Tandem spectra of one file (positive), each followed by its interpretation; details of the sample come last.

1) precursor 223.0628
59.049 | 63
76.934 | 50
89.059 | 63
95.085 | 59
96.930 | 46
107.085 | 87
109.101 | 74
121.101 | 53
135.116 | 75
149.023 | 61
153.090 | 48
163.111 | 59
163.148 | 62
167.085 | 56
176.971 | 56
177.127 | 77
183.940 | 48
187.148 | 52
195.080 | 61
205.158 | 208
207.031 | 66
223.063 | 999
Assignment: By mass alone: 107.085 C8H11+, 95.085 C7H11+, 89.059 C4H9O2+, 59.049 C3H7O+. Formula: undetermined. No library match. Observed at 265 s.

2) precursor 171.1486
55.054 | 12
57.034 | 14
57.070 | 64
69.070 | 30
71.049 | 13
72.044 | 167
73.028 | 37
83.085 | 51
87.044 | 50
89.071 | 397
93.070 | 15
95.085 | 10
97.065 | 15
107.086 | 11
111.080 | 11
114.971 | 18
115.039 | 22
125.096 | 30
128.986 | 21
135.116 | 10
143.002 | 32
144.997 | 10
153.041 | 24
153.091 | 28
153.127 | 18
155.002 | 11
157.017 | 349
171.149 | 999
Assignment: Tentatively 3-Cyclohexyl-1,1-dimethylurea, CN(C)C(=O)NC1CCCCC1 or a related isomer (C9H18N2O, [M+H]+). Observed at 266 s.
Peaks: 57.070 C4H9+ (C5H10N2O lost); 69.070 C5H9+ (C4H10N2O lost); 72.044 C3H6NO+ (C6H13N lost); 83.085 C6H11+ (C3H8N2O lost); 89.071 C3H9N2O+ (C6H10 lost); 125.096 C8H13O+ (CH6N2 lost); 171.149 C9H19N2O+ (precursor)
Candidates for C9H18N2O [M+H]+, with the chance of each: 3-Cyclohexyl-1,1-dimethylurea, CN(C)C(=O)NC1CCCCC1, p=0.29; other, p=0.71

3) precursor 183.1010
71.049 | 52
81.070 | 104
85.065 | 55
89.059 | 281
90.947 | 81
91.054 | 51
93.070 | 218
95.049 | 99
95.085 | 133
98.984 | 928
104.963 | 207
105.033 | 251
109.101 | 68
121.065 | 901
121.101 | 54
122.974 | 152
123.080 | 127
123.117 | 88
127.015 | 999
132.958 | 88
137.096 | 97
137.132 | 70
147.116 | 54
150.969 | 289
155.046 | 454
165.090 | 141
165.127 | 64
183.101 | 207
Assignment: C10H15O3+; most likely C10H14O3 as [M+H]+. No structure assigned. Much of the strong signal is not assigned to this ion. Observed at 266 s.

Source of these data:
Acquired on: Q Exactive HF
Preparation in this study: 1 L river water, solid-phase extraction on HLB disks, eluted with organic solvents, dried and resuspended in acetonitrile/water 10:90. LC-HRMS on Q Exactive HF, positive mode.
Material: river surface water
Setting: river, Luxembourg monitoring
Extract: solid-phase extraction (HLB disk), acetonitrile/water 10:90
Method: LC-HRMS Q Exactive HF, positive mode
Study: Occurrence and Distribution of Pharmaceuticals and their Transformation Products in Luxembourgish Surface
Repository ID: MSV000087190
